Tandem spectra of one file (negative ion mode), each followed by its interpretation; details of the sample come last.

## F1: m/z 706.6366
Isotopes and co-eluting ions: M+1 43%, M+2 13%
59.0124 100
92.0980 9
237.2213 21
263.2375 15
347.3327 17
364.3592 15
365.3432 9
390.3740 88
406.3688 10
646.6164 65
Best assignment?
Ion formula C44H84NO5-; adduct and structure open. Eluted at 212 s. Energy setting: 32.5.

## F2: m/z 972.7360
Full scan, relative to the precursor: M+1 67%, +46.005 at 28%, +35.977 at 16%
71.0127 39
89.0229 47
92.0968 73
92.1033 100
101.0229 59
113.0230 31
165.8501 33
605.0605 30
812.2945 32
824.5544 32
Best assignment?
Tentative composition C54H102NO13-. This ion alone may not settle the call. Much of the strong signal is not assigned to this ion. Eluted at 213 s. Energy setting: 32.5.

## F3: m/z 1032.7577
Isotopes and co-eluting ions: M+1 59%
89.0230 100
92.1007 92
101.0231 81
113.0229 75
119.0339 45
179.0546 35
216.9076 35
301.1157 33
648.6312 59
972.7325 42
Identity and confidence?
Tentative composition C56H106NO15-. Much of the strong signal is not assigned to this ion. Eluted at 212 s. Energy setting: 32.5.

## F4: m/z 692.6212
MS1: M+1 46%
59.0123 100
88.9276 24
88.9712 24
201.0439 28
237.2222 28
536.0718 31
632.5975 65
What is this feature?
Tentative composition C43H82NO5-. Much of the strong signal is not assigned to this ion. Eluted at 212 s. Energy setting: 32.5.

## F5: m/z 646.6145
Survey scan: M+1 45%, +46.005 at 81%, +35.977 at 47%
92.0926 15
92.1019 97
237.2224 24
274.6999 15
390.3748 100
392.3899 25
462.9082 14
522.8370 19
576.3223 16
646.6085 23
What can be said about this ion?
Tentative composition C42H80NO3-. A better scan would help confirm this. Much of the strong signal is not assigned to this ion. Eluted at 214 s. Energy setting: 32.5.

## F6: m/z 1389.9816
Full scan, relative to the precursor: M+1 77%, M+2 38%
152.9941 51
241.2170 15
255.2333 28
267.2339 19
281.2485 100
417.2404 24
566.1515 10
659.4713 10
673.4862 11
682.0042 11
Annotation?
Tentatively the lipid CL 67:2 (C76H144O17P2, [M-H]-). Eluted at 215 s. Energy setting: 32.5.
Peak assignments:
- 417.2404 C21H38O6P-
- 281.2485 C18H33O2-
- 255.2333 C16H31O2-
- 241.2170 C15H29O2-

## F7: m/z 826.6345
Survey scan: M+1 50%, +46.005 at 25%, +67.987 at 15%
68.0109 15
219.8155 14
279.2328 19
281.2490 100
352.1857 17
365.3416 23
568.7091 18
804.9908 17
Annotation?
[M-H]- of PE 42:2, C47H90NO8P. A better scan would help confirm this. Eluted at 213 s. Energy setting: 32.5.
Peak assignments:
- 365.3416 C24H45O2-
- 281.2490 C18H33O2-
- 279.2328 C18H31O2-

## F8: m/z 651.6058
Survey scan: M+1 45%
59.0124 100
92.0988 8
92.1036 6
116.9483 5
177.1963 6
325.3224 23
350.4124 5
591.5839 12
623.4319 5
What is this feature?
Ion formula C40H79N2O4-; adduct and structure open. A better scan would help confirm this. Eluted at 212 s. Energy setting: 32.5.

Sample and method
Species: Homo sapiens
Instrument: Thermo Q Exactive Orbitrap
Extract: methanol
Strain: A375
Method: negative ion mode, C18 reversed phase
Material: melanoma cells
Sample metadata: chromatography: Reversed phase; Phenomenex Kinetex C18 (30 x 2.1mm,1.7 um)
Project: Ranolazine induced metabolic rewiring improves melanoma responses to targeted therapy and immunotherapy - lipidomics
